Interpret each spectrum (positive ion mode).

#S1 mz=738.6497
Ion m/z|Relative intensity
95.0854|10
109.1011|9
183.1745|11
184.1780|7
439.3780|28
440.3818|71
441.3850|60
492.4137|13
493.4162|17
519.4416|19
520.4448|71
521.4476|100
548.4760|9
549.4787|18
Fragments with one fitting formula: 109.1011 C8H13+, 95.0854 C7H11+. tR 25.2 min.

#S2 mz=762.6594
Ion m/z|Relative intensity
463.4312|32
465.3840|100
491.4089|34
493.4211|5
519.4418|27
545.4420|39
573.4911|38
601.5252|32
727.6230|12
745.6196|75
Ion formula C47H88NO6+; adduct and structure open. tR 25.3 min.

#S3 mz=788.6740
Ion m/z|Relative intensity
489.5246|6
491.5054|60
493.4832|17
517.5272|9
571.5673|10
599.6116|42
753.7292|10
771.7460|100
Best ion formula, uncertain: C49H90NO6+. tR 25.4 min.
Assigned peaks: m/z 599.6116 C42H79O+; m/z 571.5673 C36H75O4+

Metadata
Sample origin: Homo sapiens
Mass spectrometer: LTQ Velos ETD
Clinical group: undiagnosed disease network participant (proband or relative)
Method: LC-MS/MS lipidomics positive mode
Material: blood plasma
Dataset: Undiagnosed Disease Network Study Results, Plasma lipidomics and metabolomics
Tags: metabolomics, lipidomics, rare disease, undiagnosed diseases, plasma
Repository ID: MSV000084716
